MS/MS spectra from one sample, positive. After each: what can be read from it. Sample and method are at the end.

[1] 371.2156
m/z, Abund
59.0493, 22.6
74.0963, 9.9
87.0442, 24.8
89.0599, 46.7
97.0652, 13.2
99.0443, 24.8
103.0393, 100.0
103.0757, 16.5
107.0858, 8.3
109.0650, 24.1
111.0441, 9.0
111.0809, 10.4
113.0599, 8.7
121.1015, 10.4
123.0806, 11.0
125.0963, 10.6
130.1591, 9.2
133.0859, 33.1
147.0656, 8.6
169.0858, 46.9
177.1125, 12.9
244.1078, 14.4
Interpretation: Small ions: 130.1591 C8H20N+, 125.0963 C8H13O+, 123.0806 C8H11O+, 121.1015 C9H13+, 113.0599 C6H9O2+, 111.0809 C7H11O+, 111.0441 C6H7O2+, 109.0650 C7H9O+, 107.0858 C8H11+, 103.0757 C5H11O2+, 103.0393 C4H7O3+, 99.0443 C5H7O2+, 97.0652 C6H9O+, 89.0599 C4H9O2+, 87.0442 C4H7O2+, 74.0963 C4H12N+, 59.0493 C3H7O+. Possible markers: 89.0599 (polyethylene glycol unit). RT 232 s.

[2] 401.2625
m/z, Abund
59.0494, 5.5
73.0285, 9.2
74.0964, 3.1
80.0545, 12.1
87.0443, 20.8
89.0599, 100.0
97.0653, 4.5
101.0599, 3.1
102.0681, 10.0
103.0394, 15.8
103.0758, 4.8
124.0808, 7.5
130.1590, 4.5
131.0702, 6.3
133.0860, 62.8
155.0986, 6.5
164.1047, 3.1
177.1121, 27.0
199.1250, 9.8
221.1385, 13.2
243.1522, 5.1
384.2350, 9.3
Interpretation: Small ions: 133.0860 C6H13O3+, 103.0394 C4H7O3+, 89.0599 C4H9O2+, 87.0443 C4H7O2+, 73.0285 C3H5O2+, 59.0494 C3H7O+. Possible markers: 133.0860 (polyethylene glycol unit), 89.0599 (polyethylene glycol unit). RT 233 s.

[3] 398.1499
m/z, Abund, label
74.0965, 1.6, 
130.1591, 4.1, C8H20N+
182.0495, 46.3, C6H8N5S+
231.0704, 2.4, 
248.0967, 10.7, C11H14N5S+
266.1071, 100.0, C11H16N5OS+ (piece *n1cnc2c(NCC=C(C)CO)nc(SC)nc21)
398.1488, 39.5, precursor
Interpretation: [M+H]+ of C16H23N5O5S, probably 2-Methylthioribosyl-trans-zeatin, CSc1nc(NCC=C(C)CO)c2ncn(C3OC(CO)C(O)C3O)c2n1. RT 233 s.
Candidates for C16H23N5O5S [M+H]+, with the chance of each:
- 2-Methylthioribosyl-trans-zeatin, CSc1nc(NCC=C(C)CO)c2ncn(C3OC(CO)C(O)C3O)c2n1 (0.71)
- not listed (0.29)

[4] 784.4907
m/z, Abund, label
61.0182, 3.5, 
87.0443, 33.4, C4H7O2+
89.0599, 100.0, C4H9O2+ (piece *CCOCCO)
131.0704, 8.4, C6H11O3+
133.0862, 50.7, C6H13O3+ (piece *CCOCCOCCO)
175.0953, 4.9, 
177.1123, 18.0, C8H17O4+ (piece *CCOCCOCCOCCO)
215.1925, 4.4, 
221.1377, 5.1, C10H21O5+ (piece *CCOCCOCCOCCOCCO)
250.8232, 4.4, 
674.3339, 5.0, 
Interpretation: [M+NH4]+ of C34H70O18, probably HO-PEG17-OH, OCCOCCOCCOCCOCCOCCOCCOCCOCCOCCOCCOCCOCCOCCOCCOCCOCCO. RT 234 s.
Candidates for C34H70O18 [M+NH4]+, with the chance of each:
- HO-PEG17-OH, OCCOCCOCCOCCOCCOCCOCCOCCOCCOCCOCCOCCOCCOCCOCCOCCOCCO (0.87)
- not listed (0.13)

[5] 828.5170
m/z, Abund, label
73.0285, 1.4, 
73.0647, 2.6, 
87.0442, 19.5, C4H7O2+
89.0599, 100.0, C4H9O2+ (piece *CCOCCO)
107.0707, 2.7, 
113.0599, 1.0, 
117.0912, 2.1, 
130.0860, 1.3, 
131.0703, 5.1, C6H11O3+
133.0859, 58.6, C6H13O3+ (piece *CCOCCOCCO)
175.0968, 4.2, C8H15O4+
177.1120, 18.4, C8H17O4+ (piece *CCOCCOCCOCCO)
219.1234, 2.4, 
221.1382, 4.0, 
283.1750, 1.6, 
353.2155, 1.0, 
811.4863, 3.1, 
828.5193, 3.0, precursor
Interpretation: [M+NH4]+ of C36H74O19, probably OCCOCCOCCOCCOCCOCCOCCOCCOCCOCCOCCOCCOCCOCCOCCOCCOCCOCCO. Likely class: Organooxygen compounds. RT 235 s.
Candidates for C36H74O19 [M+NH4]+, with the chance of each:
- OCCOCCOCCOCCOCCOCCOCCOCCOCCOCCOCCOCCOCCOCCOCCOCCOCCOCCO (0.70)
- not listed (0.30)

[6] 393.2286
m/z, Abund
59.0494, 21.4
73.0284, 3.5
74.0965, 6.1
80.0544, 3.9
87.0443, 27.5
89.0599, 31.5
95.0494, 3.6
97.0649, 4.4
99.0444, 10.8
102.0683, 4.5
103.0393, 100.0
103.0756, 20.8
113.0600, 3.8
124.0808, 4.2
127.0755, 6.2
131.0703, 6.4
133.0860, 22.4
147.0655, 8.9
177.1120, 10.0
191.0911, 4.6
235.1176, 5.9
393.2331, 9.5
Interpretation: Formula candidates: C22H33O6+ (score 0.64, explains 91%). Under C22H33O6+: assigned ions: 235.1176 C10H19O6+, 191.0911 C8H15O5+, 147.0655 C6H11O4+, 131.0703 C6H11O3+, 127.0755 C7H11O2+, 103.0756 C5H11O2+, 103.0393 C4H7O3+, 99.0444 C5H7O2+, 97.0649 C6H9O+, 87.0443 C4H7O2+, 59.0494 C3H7O+. RT 236 s.

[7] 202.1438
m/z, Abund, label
67.0543, 1.7, 
69.0699, 4.9, C5H9+
79.0543, 1.6, 
81.0700, 5.8, C6H9+
86.0601, 1.7, 
93.0702, 4.8, C7H9+
95.0858, 2.8, 
97.0651, 3.6, 
97.1015, 6.3, C7H13+
100.0760, 2.5, 
107.0859, 2.9, 
111.1171, 3.3, 
121.1013, 26.0, C9H13+
131.0856, 1.9, 
138.1277, 11.3, C9H16N+
139.1116, 20.0, C9H15O+
149.0962, 7.3, C10H13O+
156.1384, 13.8, C9H18NO+
166.1226, 4.3, C10H16NO+
167.1066, 3.9, 
184.1331, 100.0, C10H18NO2+
185.1171, 2.7, 
Interpretation: Tentatively 10-amino-10-oxodecanoic acid, NC(=O)CCCCCCCCC(=O)O (C10H19NO3, [M+H]+). RT 236 s.
Candidates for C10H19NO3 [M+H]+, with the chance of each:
- 10-amino-10-oxodecanoic acid, NC(=O)CCCCCCCCC(=O)O (0.62)
- 8-amino-3,6-dimethyl-8-oxooctanoic acid, CC(CCC(C)CC(=O)O)CC(N)=O (0.08)
- not listed (0.30)

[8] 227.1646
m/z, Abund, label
71.0492, 36.7, C4H7O+
93.0702, 21.7, C7H9+
95.0859, 19.5, C7H11+
97.0651, 25.6, C6H9O+
99.0444, 34.9, C5H7O2+
99.0808, 28.2, C6H11O+
100.1124, 28.6, 
107.0859, 30.0, C8H11+
109.0650, 23.4, C7H9O+
109.1015, 100.0, C8H13+
121.1013, 41.6, C9H13+
123.0806, 82.0, C8H11O+
125.0962, 49.2, C8H13O+
127.0754, 20.5, C7H11O2+
127.1118, 42.1, C8H15O+
149.0962, 22.3, C10H13O+
151.1118, 70.4, C10H15O+
167.1067, 19.5, C10H15O2+
191.1063, 24.0, 
191.1428, 25.6, C13H19O+
209.1152, 22.9, 
209.1527, 60.8, C13H21O2+
Interpretation: Ion C13H23O3+, likely [M+H]+ of C13H22O3; structure open. RT 237 s.
Candidates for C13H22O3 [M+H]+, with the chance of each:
- 6,6-dimethyl-2,5,10-undecanetrione, CC(=O)CCCC(C)(C)C(=O)CCC(C)=O (0.19)
- not listed (0.81)

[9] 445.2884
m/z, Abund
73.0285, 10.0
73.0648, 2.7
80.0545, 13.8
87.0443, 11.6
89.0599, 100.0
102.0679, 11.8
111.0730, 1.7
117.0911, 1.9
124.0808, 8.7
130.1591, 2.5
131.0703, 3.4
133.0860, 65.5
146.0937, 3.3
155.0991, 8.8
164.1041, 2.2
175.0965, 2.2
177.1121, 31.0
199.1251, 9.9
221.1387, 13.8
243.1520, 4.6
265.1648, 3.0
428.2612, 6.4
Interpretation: Small ions: 133.0860 C6H13O3+, 89.0599 C4H9O2+, 87.0443 C4H7O2+, 73.0285 C3H5O2+. Possible markers: 133.0860 (polyethylene glycol unit), 89.0599 (polyethylene glycol unit). RT 238 s.

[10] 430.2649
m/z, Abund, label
73.0285, 11.0, C3H5O2+
73.0649, 4.2, C4H9O+
74.0965, 7.6, 
80.0545, 14.7, 
87.0443, 32.1, C4H7O2+
89.0599, 100.0, C4H9O2+
102.0679, 13.8, 
103.0393, 86.4, C4H7O3+
103.0757, 12.6, C5H11O2+
124.0808, 8.9, 
130.1590, 27.5, 
131.0704, 9.3, C6H11O3+
133.0859, 72.5, C6H13O3+
146.0938, 5.0, 
147.0653, 7.8, C6H11O4+
155.0989, 9.4, 
175.0965, 4.1, C8H15O4+
177.1121, 30.4, C8H17O4+
199.1251, 12.0, 
221.1385, 17.5, C10H21O5+
243.1518, 6.7, 
265.1653, 4.6, C12H25O6+
Interpretation: Best ion formula, uncertain: C18H40NO10+. RT 238 s.

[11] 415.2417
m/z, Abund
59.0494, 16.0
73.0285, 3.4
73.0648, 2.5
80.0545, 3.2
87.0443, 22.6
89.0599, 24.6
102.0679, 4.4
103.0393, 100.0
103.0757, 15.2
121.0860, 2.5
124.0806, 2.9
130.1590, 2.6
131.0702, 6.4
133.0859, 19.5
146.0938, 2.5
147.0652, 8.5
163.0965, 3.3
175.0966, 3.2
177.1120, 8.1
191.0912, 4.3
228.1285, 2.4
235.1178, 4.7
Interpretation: Small ions: 133.0859 C6H13O3+, 103.0757 C5H11O2+, 103.0393 C4H7O3+, 89.0599 C4H9O2+, 87.0443 C4H7O2+, 59.0494 C3H7O+. Possible markers: 133.0859 (polyethylene glycol unit), 89.0599 (polyethylene glycol unit). RT 238 s.

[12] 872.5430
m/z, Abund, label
73.0646, 2.5, 
87.0443, 26.9, C4H7O2+
89.0599, 100.0, C4H9O2+ (piece *CCOCCO)
103.0393, 2.8, 
103.0761, 1.5, 
113.0601, 1.5, 
117.0910, 2.3, 
131.0703, 7.1, C6H11O3+
133.0859, 55.8, C6H13O3+ (piece *CCOCCOCCO)
175.0963, 3.7, 
177.1122, 18.3, C8H17O4+ (piece *CCOCCOCCOCCO)
221.1384, 2.1, 
570.0463, 1.6, 
855.5193, 3.1, 
872.5368, 3.9, precursor
Interpretation: [M+NH4]+ of C38H78O20, probably OCCOCCOCCOCCOCCOCCOCCOCCOCCOCCOCCOCCOCCOCCOCCOCCOCCOCCOCCO. Likely class: Organooxygen compounds. RT 239 s.
Candidates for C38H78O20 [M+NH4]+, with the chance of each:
- OCCOCCOCCOCCOCCOCCOCCOCCOCCOCCOCCOCCOCCOCCOCCOCCOCCOCCOCCO (0.73)
- not listed (0.27)

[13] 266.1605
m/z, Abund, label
57.0337, 19.2, C3H5O+
59.0494, 50.8, C3H7O+
71.0490, 22.3, C4H7O+
83.0492, 18.6, C5H7O+
85.0649, 19.4, C5H9O+
97.0650, 30.7, C6H9O+
99.0443, 25.9, C5H7O2+
101.0602, 43.5, C5H9O2+
111.0442, 42.6, C6H7O2+
115.0758, 35.9, C6H11O2+
123.0806, 27.8, C8H11O+
137.0597, 38.0, C8H9O2+
143.0705, 38.6, C7H11O3+
161.0813, 27.4, C7H13O4+
178.0866, 21.1, C10H12NO2+
206.1259, 20.5, 
217.1085, 35.2, 
220.1346, 26.2, 
220.1696, 100.0, 
248.0933, 29.3, 
248.1348, 45.6, 
248.1637, 72.0, 
Interpretation: Composition C11H24NO6+; not identified further. This scan alone may not settle the call. RT 240 s.

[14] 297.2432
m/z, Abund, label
69.0699, 38.2, C5H9+
81.0700, 42.0, C6H9+
93.0702, 43.9, C7H9+
95.0858, 63.5, C7H11+
107.0859, 49.8, C8H11+
109.1014, 50.0, C8H13+
119.0857, 32.9, C9H11+
121.1013, 53.9, C9H13+
125.0962, 28.4, C8H13O+
129.0911, 32.8, C7H13O2+
133.1012, 37.6, C10H13+
135.1169, 66.8, C10H15+
139.1116, 37.0, C9H15O+
147.1170, 33.6, C11H15+
175.1481, 49.4, 
187.1480, 29.6, 
203.1796, 33.1, C15H23+
243.2110, 47.6, C18H27+
261.1510, 40.2, 
279.1617, 100.0, 
279.2317, 39.4, C18H31O2+
297.2435, 41.1, precursor
Interpretation: Composition C18H33O3+; not identified further. RT 240 s.

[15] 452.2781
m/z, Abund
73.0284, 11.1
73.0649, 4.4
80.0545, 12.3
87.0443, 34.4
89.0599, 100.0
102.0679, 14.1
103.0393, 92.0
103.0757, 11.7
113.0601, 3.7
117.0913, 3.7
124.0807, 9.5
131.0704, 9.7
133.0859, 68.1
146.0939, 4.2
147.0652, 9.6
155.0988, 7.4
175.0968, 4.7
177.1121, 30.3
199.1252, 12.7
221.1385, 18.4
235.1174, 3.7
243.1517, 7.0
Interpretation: Formula candidates: C21H43NO7P+ (score 0.80, explains 92%). The first would be C21H42NO7P as [M+H]+. Under C21H43NO7P+: fragments: 177.1121 C8H17O4+, 175.0968 C8H15O4+, 147.0652 C6H11O4+, 133.0859 C6H13O3+, 131.0704 C6H11O3+, 103.0757 C5H11O2+, 103.0393 C4H7O3+, 89.0599 C4H9O2+, 87.0443 C4H7O2+, 73.0649 C4H9O+, 73.0284 C3H5O2+. RT 240 s.

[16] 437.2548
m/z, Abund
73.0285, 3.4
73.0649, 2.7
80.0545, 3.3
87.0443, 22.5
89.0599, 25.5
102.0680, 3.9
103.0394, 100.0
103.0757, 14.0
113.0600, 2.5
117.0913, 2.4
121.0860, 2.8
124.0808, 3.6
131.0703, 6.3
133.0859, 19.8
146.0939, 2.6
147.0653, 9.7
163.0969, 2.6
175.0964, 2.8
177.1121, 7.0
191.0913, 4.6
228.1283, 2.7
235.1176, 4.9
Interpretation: Formula candidates: C24H37O7+ (score 0.78, explains 91%). The first would be C24H36O7 as [M+H]+. Under C24H37O7+: main product ions: 235.1176 C10H19O6+, 191.0913 C8H15O5+, 147.0653 C6H11O4+, 131.0703 C6H11O3+, 103.0757 C5H11O2+, 103.0394 C4H7O3+, 87.0443 C4H7O2+. RT 241 s.

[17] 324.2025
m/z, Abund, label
55.0546, 22.4, C4H7+
57.0337, 18.2, C3H5O+
59.0494, 21.8, C3H7O+
69.0699, 21.6, C5H9+
71.0491, 16.2, C4H7O+
81.0700, 15.9, C6H9+
95.0858, 78.6, C7H11+
97.0651, 100.0, C6H9O+
99.0443, 37.1, C5H7O2+
101.0601, 53.5, C5H9O2+
111.0809, 21.4, C7H11O+
113.0601, 22.6, C6H9O2+
115.0757, 19.9, C6H11O2+
123.0807, 30.0, C8H11O+
131.0703, 75.0, C6H11O3+
137.0961, 23.1, C9H13O+
165.0914, 15.6, C10H13O2+
169.0869, 16.3, C9H13O3+
203.0468, 54.1, 
261.0890, 19.2, 
306.1351, 20.6, 
306.1745, 17.9, 
Interpretation: Ion C14H30NO7+, likely [M+NH4]+ of C14H26O7; structure open. RT 241 s.

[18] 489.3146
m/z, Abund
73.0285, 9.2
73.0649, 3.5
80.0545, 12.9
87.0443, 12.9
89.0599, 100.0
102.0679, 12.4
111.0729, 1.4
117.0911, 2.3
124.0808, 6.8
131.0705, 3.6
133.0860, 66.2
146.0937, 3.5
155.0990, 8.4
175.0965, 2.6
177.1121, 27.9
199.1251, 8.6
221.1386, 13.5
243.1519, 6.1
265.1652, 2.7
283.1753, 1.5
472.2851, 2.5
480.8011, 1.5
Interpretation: Small ions: 133.0860 C6H13O3+, 89.0599 C4H9O2+, 87.0443 C4H7O2+, 73.0285 C3H5O2+. Possible markers: 133.0860 (polyethylene glycol unit), 89.0599 (polyethylene glycol unit). RT 242 s.

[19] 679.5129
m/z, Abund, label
83.0856, 2.1, C6H11+
89.0600, 3.4, 
100.1124, 23.5, C6H14N+
128.0711, 1.5, C6H10NO2+
133.0862, 1.7, 
139.0864, 2.6, C7H11N2O+
182.1536, 5.5, C11H20NO+
209.1649, 21.9, C12H21N2O+
210.1489, 24.2, C12H20NO2+
226.1918, 4.2, C12H24N3O+
227.1765, 2.7, C12H23N2O2+
228.1597, 4.2, C12H22NO3+
326.2813, 5.4, C18H36N3O2+
336.2288, 6.1, C18H30N3O3+
343.3067, 1.7, C18H39N4O2+
435.3316, 5.0, C24H43N4O3+
436.3180, 2.5, C24H42N3O4+
452.3592, 4.5, C24H46N5O3+
453.3452, 2.4, 
552.4493, 2.8, C30H58N5O4+
661.5025, 13.5, C36H65N6O5+
679.5121, 100.0, precursor
Interpretation: [M+H]+ of C36H66N6O6; a weak lead is O=C1CCCCC(=O)NCCCCCCNC(=O)CCCCC(=O)NCCCCCCNC(=O)CCCCC(=O)NCCCCCCN1 or something close to it. Likely class: Lactams. RT 242 s.
Candidates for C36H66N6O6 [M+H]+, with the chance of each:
- O=C1CCCCC(=O)NCCCCCCNC(=O)CCCCC(=O)NCCCCCCNC(=O)CCCCC(=O)NCCCCCCN1 (0.35)
- not listed (0.65)

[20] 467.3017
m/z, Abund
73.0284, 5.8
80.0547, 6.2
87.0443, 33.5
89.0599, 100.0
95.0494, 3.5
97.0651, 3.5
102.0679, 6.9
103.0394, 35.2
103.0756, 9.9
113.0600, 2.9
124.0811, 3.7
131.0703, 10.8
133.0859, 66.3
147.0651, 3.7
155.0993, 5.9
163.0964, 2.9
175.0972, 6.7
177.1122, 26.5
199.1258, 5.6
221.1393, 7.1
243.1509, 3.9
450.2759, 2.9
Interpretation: Formula candidates: C26H43O7+ (score 0.85, explains 84%). Under C26H43O7+: assigned ions: 175.0972 C8H15O4+, 131.0703 C6H11O3+, 103.0756 C5H11O2+, 103.0394 C4H7O3+, 87.0443 C4H7O2+, 73.0284 C3H5O2+. RT 243 s.

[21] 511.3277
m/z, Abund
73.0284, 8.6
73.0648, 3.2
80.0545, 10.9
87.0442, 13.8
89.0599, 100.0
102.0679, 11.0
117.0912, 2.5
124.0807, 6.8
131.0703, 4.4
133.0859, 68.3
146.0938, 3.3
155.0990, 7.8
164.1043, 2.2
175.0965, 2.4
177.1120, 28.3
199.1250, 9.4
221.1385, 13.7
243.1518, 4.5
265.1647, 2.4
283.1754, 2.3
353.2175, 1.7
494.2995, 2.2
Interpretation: Small ions: 89.0599 C4H9O2+, 87.0442 C4H7O2+, 73.0284 C3H5O2+. Possible markers: 89.0599 (polyethylene glycol unit). RT 243 s.

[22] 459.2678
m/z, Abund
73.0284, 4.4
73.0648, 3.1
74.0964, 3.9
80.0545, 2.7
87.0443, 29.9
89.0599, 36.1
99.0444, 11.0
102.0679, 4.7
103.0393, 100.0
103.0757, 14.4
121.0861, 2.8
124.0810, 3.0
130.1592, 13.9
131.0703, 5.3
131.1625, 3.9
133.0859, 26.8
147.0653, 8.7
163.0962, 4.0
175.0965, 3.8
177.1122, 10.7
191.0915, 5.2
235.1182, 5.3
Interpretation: Formula candidates: C20H40N2NaO8+ (score 0.15, explains 94%). Small ions: 133.0859 C6H13O3+, 131.0703 C6H11O3+, 130.1592 C8H20N+, 103.0757 C5H11O2+, 103.0393 C4H7O3+, 99.0444 C5H7O2+, 89.0599 C4H9O2+, 87.0443 C4H7O2+. Possible markers: 133.0859 (polyethylene glycol unit), 89.0599 (polyethylene glycol unit). RT 244 s.

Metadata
Source given for the study: Cyanobacteria
MS platform: Q Exactive
Study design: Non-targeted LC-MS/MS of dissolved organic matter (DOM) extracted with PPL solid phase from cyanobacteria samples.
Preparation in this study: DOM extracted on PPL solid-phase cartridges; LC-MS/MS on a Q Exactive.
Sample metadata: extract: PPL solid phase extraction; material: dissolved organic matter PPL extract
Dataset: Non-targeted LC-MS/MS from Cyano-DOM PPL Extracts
